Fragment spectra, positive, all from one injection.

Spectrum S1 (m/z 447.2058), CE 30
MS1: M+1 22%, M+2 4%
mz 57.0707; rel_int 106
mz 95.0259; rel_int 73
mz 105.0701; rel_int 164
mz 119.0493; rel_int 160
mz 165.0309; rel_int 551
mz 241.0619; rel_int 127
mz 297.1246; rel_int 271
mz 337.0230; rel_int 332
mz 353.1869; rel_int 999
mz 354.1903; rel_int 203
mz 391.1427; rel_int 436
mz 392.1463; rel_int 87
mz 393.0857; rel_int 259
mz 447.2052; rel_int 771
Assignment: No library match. No confident formula. Small ions: 105.0701 C8H9+. Elutes at 337 s.

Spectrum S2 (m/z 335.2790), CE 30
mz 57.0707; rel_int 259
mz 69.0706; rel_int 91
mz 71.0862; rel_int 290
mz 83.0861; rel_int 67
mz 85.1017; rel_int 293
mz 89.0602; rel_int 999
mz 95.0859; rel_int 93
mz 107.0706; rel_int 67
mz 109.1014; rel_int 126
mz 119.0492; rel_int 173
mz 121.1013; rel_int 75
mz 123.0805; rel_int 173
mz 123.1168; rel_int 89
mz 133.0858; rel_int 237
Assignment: Tentatively 2-[2-[2-(2-decoxyethoxy)ethoxy]ethoxy]ethanol, CCCCCCCCCCOCCOCCOCCOCCO or a related isomer (C18H38O5, [M+H]+). Class: Organooxygen compounds. Estimated probability 0.65. The spectrum may be mixed. Elutes at 337 s.
Ranked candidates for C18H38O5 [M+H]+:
- 0.65 2-[2-[2-(2-decoxyethoxy)ethoxy]ethoxy]ethanol, CCCCCCCCCCOCCOCCOCCOCCO
- 0.35 not listed
Annotated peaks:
- 57.0707: C4H9+
- 69.0706: C5H9+
- 71.0862: C5H11+
- 83.0861: C6H11+
- 85.1017: C6H13+
- 95.0859: C7H11+
- 107.0706: C4H11O3+
- 109.1014: C8H13+
- 121.1013: C9H13+
- 123.0805: C8H11O+

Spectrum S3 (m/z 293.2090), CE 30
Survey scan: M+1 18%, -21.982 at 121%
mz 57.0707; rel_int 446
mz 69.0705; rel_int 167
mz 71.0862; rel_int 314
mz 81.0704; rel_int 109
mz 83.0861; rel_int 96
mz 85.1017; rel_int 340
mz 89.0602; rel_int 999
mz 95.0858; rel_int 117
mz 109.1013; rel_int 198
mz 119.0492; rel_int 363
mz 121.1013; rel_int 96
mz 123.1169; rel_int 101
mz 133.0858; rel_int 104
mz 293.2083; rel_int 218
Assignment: Tentative composition C18H29O3+. Estimated probability 0.63. Elutes at 338 s.
Annotated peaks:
- 57.0707: C4H9+
- 69.0705: C5H9+
- 71.0862: C5H11+
- 81.0704: C6H9+
- 83.0861: C6H11+
- 85.1017: C6H13+
- 95.0858: C7H11+
- 109.1013: C8H13+
- 119.0492: C8H7O+
- 121.1013: C9H13+
- 293.2083: C18H29O3+ (precursor)

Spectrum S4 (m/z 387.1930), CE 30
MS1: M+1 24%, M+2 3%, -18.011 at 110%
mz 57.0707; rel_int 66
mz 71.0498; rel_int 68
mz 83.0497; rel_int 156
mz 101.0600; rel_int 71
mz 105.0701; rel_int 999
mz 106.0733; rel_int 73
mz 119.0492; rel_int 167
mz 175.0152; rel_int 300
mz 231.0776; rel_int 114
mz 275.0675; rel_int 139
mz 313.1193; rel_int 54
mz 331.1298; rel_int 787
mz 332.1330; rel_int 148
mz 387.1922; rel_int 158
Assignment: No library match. No confident formula. Small ions: 105.0701 C8H9+, 101.0600 C5H9O2+, 83.0497 C5H7O+, 71.0498 C4H7O+. Elutes at 338 s.

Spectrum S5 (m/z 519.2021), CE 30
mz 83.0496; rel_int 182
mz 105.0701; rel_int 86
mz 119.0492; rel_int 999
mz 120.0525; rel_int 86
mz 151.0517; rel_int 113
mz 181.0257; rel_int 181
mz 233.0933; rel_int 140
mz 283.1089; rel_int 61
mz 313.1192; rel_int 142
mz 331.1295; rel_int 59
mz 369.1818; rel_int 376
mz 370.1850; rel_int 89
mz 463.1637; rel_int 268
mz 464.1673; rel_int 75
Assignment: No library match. No confident formula. Small ions: 105.0701 C8H9+, 83.0496 C5H7O+. The spectrum may be mixed. Elutes at 338 s.

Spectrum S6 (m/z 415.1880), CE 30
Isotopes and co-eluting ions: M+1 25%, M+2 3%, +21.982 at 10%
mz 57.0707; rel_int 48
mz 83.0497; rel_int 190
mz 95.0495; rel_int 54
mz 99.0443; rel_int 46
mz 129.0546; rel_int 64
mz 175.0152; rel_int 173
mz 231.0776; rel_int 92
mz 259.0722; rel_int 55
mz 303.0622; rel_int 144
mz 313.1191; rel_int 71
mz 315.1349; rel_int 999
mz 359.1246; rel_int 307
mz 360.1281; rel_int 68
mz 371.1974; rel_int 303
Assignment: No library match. No confident formula. Small ions: 129.0546 C6H9O3+, 95.0495 C6H7O+, 83.0497 C5H7O+. Elutes at 339 s.

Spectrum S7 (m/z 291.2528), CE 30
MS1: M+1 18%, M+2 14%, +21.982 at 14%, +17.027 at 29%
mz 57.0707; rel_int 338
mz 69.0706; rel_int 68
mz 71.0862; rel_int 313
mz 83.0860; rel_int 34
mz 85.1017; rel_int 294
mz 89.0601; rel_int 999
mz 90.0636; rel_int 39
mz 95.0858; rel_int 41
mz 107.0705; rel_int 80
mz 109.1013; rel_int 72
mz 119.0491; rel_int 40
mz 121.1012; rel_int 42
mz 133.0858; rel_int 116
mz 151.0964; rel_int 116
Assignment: Tentatively 2-[2-(2-decoxyethoxy)ethoxy]ethanol, CCCCCCCCCCOCCOCCOCCO or a related isomer (C16H34O4, [M+H]+). Estimated probability 0.52. Elutes at 339 s.
Ranked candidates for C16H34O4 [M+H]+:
- 0.49 2-[2-(2-decoxyethoxy)ethoxy]ethanol, CCCCCCCCCCOCCOCCOCCO
- 0.04 2-[2-(2-decan-2-yloxyethoxy)ethoxy]ethanol, CCCCCCCCC(C)OCCOCCOCCO
- 0.47 not listed
Annotated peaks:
- 57.0707: C4H9+
- 69.0706: C5H9+
- 71.0862: C5H11+
- 85.1017: C6H13+
- 95.0858: C7H11+
- 107.0705: C4H11O3+
- 109.1013: C8H13+
- 121.1012: C9H13+
- 151.0964: C6H15O4+

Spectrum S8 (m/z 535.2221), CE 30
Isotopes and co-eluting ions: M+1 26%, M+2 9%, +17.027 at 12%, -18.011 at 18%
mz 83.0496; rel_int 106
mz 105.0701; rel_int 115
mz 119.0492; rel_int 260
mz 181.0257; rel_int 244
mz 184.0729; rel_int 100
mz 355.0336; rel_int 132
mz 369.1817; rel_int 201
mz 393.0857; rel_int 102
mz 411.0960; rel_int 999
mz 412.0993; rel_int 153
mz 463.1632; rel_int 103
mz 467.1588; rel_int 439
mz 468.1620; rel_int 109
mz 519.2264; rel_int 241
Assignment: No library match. No confident formula. Small ions: 105.0701 C8H9+, 83.0496 C5H7O+. Elutes at 340 s.

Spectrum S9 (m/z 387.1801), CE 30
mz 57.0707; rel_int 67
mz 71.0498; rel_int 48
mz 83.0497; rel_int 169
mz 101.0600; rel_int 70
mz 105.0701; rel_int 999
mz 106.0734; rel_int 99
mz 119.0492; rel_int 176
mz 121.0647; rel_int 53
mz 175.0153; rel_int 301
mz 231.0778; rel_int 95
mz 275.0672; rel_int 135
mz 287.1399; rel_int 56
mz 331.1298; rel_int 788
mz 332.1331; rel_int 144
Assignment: Tentatively Cc1ccc(C2OC3COC(c4ccc(C)cc4)OC3C(C(O)CO)O2)cc1 or a related isomer (C22H26O6, [M+H]+). The spectrum may be mixed. Elutes at 340 s.

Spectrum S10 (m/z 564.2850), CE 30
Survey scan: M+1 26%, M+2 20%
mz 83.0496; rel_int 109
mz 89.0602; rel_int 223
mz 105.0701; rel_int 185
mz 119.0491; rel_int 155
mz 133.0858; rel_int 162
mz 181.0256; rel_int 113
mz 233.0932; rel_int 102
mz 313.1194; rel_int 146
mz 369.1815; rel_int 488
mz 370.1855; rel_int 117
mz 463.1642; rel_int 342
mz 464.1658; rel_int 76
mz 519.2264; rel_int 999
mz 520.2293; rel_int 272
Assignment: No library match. No confident formula. Small ions: 133.0858 C6H13O3+, 105.0701 C8H9+, 89.0602 C4H9O2+, 83.0496 C5H7O+. Possible markers: 133.0858 (polyethylene glycol unit), 89.0602 (polyethylene glycol unit). Elutes at 340 s.

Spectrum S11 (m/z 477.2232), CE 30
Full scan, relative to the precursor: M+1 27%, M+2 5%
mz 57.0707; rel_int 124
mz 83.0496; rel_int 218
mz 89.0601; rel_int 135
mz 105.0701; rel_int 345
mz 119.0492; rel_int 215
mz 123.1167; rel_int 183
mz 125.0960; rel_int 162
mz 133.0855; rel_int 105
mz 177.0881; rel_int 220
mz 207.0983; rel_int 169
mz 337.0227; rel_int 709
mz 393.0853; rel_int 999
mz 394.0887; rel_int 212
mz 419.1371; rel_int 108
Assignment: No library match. No confident formula. Small ions: 125.0960 C8H13O+, 105.0701 C8H9+, 89.0601 C4H9O2+, 83.0496 C5H7O+. Elutes at 340 s.

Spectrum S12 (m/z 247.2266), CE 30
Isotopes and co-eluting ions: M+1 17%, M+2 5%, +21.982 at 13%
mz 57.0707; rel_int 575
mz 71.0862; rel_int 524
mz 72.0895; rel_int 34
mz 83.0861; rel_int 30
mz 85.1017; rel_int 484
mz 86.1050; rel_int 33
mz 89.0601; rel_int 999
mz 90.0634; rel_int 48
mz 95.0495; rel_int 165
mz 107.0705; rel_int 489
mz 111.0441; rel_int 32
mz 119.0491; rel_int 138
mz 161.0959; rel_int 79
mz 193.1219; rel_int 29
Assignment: Tentatively 2-(2-decoxyethoxy)ethanol, CCCCCCCCCCOCCOCCO or a related isomer (C14H30O3, [M+H]+). Estimated probability 0.68. Elutes at 341 s.
Ranked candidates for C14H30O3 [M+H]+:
- 0.68 2-(2-decoxyethoxy)ethanol, CCCCCCCCCCOCCOCCO
- 0.32 not listed
Annotated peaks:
- 57.0707: C4H9+
- 71.0862: C5H11+
- 85.1017: C6H13+
- 107.0705: C4H11O3+

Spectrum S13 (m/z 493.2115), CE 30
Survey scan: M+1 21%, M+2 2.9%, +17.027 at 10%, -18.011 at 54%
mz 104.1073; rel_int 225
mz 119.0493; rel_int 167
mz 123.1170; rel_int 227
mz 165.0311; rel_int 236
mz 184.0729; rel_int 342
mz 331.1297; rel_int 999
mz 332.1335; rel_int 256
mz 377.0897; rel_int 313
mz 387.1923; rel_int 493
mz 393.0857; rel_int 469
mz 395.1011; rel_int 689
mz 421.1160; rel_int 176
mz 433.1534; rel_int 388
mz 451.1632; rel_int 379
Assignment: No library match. No confident formula. Small ions: 104.1073 C5H14NO+. Possible markers: 104.1073 (choline). Elutes at 341 s.

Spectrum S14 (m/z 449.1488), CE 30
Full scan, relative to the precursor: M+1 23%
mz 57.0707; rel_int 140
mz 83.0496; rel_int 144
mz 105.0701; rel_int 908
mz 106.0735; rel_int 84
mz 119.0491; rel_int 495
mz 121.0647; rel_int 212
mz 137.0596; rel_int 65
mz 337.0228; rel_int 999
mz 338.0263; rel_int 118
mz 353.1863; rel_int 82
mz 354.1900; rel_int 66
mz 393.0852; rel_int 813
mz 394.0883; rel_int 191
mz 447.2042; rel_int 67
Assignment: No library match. No confident formula. Small ions: 121.0647 C8H9O+, 105.0701 C8H9+, 83.0496 C5H7O+. Elutes at 342 s.

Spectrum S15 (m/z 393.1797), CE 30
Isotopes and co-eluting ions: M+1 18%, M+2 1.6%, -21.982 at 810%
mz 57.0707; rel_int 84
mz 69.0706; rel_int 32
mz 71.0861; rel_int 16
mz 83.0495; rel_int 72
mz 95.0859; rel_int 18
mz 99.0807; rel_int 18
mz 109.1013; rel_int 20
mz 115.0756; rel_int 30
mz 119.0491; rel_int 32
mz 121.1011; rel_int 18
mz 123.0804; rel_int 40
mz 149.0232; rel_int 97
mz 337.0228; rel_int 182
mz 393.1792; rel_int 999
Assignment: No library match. No confident formula. Small ions: 123.0804 C8H11O+, 121.1011 C9H13+, 115.0756 C6H11O2+, 109.1013 C8H13+, 99.0807 C6H11O+, 95.0859 C7H11+, 83.0495 C5H7O+, 71.0861 C5H11+, 69.0706 C5H9+. Elutes at 342 s.

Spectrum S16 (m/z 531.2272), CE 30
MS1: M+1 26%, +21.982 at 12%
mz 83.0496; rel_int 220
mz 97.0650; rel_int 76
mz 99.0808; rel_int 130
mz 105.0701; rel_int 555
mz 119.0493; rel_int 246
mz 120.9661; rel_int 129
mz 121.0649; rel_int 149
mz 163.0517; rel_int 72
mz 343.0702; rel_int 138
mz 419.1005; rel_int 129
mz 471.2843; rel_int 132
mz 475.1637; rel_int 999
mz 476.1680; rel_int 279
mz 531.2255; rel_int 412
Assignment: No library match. No confident formula. Small ions: 121.0649 C8H9O+, 105.0701 C8H9+, 99.0808 C6H11O+, 97.0650 C6H9O+, 83.0496 C5H7O+. Elutes at 343 s.

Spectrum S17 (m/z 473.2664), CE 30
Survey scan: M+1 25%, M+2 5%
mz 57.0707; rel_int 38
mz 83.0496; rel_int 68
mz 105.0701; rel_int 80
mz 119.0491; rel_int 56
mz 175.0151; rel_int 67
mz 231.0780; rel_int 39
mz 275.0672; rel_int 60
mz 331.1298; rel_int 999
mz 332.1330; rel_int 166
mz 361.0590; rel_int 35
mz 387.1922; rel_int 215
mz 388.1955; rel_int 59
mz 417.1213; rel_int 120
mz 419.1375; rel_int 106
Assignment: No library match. No confident formula. Small ions: 105.0701 C8H9+, 83.0496 C5H7O+. Elutes at 343 s.

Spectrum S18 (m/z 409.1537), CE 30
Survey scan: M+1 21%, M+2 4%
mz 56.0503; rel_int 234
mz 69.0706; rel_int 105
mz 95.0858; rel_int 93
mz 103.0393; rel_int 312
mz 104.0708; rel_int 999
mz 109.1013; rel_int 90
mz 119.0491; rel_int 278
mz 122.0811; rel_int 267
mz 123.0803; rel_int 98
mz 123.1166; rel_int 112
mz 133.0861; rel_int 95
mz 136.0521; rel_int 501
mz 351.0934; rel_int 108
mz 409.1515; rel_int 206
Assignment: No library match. Formula candidates: C18H25N4O5S+, score 0.35. Small ions: 133.0861 C6H13O3+, 122.0811 C4H12NO3+, 109.1013 C8H13+, 104.0708 C4H10NO2+, 103.0393 C4H7O3+, 95.0858 C7H11+, 69.0706 C5H9+. Elutes at 344 s.

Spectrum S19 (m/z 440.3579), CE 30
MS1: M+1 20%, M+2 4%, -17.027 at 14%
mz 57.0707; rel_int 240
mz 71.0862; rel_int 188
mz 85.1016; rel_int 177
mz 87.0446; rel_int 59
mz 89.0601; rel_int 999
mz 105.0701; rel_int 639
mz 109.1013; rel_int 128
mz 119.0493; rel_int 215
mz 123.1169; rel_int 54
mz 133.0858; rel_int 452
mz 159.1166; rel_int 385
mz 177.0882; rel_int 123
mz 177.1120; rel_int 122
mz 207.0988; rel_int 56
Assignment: Tentatively CCCCCCCCCCOCCOCCOCCOCCOCCOCCO or a related isomer (C22H46O7, [M+NH4]+). Estimated probability 0.68. Elutes at 345 s.
Ranked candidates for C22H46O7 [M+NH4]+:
- 0.68 CCCCCCCCCCOCCOCCOCCOCCOCCOCCO
- 0.32 not listed
Annotated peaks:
- 57.0707: C4H9+
- 71.0862: C5H11+
- 85.1016: C6H13+
- 87.0446: C4H7O2+
- 89.0601: C4H9O2+
- 105.0701: C8H9+
- 109.1013: C8H13+
- 119.0493: C8H7O+
- 133.0858: C6H13O3+
- 159.1166: C12H15+
- 177.1120: C8H17O4+

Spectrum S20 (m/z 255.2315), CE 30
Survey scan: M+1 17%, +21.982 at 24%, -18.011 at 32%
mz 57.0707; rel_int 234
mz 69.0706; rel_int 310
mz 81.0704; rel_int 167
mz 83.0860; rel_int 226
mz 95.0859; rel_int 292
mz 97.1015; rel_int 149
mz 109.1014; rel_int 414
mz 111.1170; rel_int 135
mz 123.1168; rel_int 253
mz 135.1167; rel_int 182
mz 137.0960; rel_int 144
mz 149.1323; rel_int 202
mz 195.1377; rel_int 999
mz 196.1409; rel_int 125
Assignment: Tentative composition C16H31O2+. This spectrum alone may not be enough to confirm it. Estimated probability 0.75. Elutes at 345 s.
Annotated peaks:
- 57.0707: C4H9+
- 69.0706: C5H9+
- 81.0704: C6H9+
- 83.0860: C6H11+
- 95.0859: C7H11+
- 97.1015: C7H13+
- 109.1014: C8H13+
- 111.1170: C8H15+
- 135.1167: C10H15+
- 137.0960: C9H13O+

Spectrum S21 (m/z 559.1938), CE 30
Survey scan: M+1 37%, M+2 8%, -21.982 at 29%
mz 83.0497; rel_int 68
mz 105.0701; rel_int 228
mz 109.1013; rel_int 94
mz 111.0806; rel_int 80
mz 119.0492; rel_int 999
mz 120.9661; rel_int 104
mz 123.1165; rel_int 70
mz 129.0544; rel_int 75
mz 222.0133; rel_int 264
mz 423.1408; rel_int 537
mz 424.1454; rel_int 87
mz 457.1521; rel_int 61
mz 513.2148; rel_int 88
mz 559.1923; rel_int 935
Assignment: Ion C30H32NaO9+, likely [M+Na]+ of C30H32O9; structure open. Class: Benzene and substituted derivatives. Estimated probability 0.80. Elutes at 345 s.
Annotated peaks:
- 83.0497: C5H7O+
- 105.0701: C8H9+
- 109.1013: C8H13+
- 111.0806: C7H11O+
- 119.0492: C8H7O+
- 129.0544: C6H9O3+
- 222.0133: C8H7NaO6+•
- 423.1408: C22H24NaO7+
- 559.1923: C30H32NaO9+ (precursor)

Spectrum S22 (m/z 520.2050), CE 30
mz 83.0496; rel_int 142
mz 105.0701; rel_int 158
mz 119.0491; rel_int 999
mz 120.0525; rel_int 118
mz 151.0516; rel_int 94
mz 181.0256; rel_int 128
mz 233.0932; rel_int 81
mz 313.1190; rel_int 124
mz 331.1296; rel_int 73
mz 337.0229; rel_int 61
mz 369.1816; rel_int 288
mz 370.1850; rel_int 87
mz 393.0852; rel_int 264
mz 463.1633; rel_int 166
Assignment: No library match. No confident formula. Small ions: 105.0701 C8H9+, 83.0496 C5H7O+. The spectrum may be mixed. Elutes at 346 s.

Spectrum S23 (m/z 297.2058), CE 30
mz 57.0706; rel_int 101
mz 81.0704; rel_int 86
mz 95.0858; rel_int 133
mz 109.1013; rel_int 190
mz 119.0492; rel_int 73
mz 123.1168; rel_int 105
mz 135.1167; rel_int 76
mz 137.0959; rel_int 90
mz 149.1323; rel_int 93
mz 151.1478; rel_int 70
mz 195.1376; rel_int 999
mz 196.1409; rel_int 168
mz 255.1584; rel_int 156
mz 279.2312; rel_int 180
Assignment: Tentative composition C17H29O4+. Estimated probability 0.82. The spectrum may be mixed. Elutes at 346 s.
Annotated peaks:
- 57.0706: C4H9+
- 81.0704: C6H9+
- 95.0858: C7H11+
- 109.1013: C8H13+
- 119.0492: C8H7O+
- 135.1167: C10H15+
- 137.0959: C9H13O+
- 149.1323: C11H17+
- 151.1478: C11H19+
- 195.1376: C12H19O2+

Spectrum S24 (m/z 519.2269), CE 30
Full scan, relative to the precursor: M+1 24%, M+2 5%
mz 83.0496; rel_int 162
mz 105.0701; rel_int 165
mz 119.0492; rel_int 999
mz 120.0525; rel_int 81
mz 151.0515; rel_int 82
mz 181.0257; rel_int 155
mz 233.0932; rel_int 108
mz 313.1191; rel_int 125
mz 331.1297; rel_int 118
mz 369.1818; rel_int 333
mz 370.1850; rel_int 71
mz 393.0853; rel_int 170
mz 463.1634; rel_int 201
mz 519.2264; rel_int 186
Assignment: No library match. No confident formula. Small ions: 105.0701 C8H9+, 83.0496 C5H7O+. Elutes at 346 s.

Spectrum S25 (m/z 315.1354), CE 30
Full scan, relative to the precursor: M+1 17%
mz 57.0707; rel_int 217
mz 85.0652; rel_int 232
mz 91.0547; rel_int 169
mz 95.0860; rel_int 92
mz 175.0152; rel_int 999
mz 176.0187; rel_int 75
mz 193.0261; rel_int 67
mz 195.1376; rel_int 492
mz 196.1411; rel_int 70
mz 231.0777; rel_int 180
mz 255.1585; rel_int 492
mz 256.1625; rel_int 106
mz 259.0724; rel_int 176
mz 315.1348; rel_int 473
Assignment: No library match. No confident formula. Mass differences fit C4H8 to 259.0724. Small ions: 95.0860 C7H11+, 91.0547 C7H7+, 85.0652 C5H9O+. Possible markers: 91.0547 (benzyl or tropylium). Elutes at 346 s.

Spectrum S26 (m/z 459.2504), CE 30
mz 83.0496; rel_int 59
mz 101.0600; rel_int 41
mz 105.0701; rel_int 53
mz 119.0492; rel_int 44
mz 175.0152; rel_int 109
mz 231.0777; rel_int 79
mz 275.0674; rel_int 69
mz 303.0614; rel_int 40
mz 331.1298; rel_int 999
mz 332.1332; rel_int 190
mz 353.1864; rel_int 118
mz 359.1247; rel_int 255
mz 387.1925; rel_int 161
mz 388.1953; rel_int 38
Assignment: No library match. No confident formula. Small ions: 105.0701 C8H9+, 83.0496 C5H7O+. Elutes at 347 s.

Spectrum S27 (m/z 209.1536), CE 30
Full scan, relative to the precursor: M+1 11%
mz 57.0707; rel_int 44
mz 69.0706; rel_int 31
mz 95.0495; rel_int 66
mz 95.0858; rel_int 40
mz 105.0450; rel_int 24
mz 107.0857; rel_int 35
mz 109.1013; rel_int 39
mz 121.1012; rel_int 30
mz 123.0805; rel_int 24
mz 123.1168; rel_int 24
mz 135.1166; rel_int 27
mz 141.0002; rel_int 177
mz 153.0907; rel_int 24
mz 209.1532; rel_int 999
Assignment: Ion C13H21O2+, likely [M+H]+ of C13H20O2; structure open. Estimated probability 0.85. Elutes at 347 s.
Annotated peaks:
- 57.0707: C4H9+
- 69.0706: C5H9+
- 95.0495: C6H7O+
- 95.0858: C7H11+
- 107.0857: C8H11+
- 109.1013: C8H13+
- 121.1012: C9H13+ (C4H8O2 lost)
- 123.0805: C8H11O+ (C5H10O lost)
- 135.1166: C10H15+ (C3H6O2 lost)
- 153.0907: C9H13O2+ (C4H8 lost)
- 209.1532: C13H21O2+ (precursor)

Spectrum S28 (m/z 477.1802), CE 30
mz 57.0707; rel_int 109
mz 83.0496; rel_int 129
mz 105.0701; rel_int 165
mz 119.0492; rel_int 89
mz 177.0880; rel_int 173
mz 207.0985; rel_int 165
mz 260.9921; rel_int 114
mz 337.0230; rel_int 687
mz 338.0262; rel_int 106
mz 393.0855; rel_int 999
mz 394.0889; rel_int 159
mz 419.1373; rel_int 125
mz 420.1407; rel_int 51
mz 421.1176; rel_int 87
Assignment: Ion C21H35O8P2+, likely [M+H]+ of C21H34O8P2; structure open. Estimated probability 0.71. The spectrum may be mixed. Elutes at 347 s.
Ranked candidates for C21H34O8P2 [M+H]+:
- 0.11 CCOP1(=O)OCC2(CO1)COP(=O)(Oc1ccc(C(C)(C)C)cc1C(C)(C)C)OC2 (in silico)
- 0.04 CCOP1(=O)OCC2(CO1)COP(=O)(Oc1c(C(C)(C)C)cccc1C(C)(C)C)OC2 (in silico)
- 0.85 not listed
Annotated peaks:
- 57.0707: C4H9+
- 83.0496: C5H7O+
- 105.0701: C8H9+
- 119.0492: C8H7O+
- 260.9921: C5H11O8P2+
- 393.0855: C15H23O8P2+ (C6H12 lost)
- 421.1176: C17H27O8P2+ (C4H8 lost)

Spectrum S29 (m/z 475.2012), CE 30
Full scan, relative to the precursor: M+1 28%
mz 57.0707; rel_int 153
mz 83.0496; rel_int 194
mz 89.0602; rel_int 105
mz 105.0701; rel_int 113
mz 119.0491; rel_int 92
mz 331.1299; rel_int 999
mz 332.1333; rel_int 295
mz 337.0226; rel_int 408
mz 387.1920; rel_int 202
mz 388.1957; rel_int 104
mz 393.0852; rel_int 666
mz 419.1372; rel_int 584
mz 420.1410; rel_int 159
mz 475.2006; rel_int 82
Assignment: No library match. No confident formula. Small ions: 105.0701 C8H9+, 89.0602 C4H9O2+, 83.0496 C5H7O+. Elutes at 348 s.

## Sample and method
Organism or sample type: Cricetulus griseus
Instrument: Thermo Q Exactive Orbitrap
Sample: material: Golgi membrane from CHO cells; extract: acidified chloroform/methanol (1:2); chromatography: Reversed phase; ACQUITY BEH C8 column (2.1 × 100 mm, 1.7 µm); Golgi membrane sample
Data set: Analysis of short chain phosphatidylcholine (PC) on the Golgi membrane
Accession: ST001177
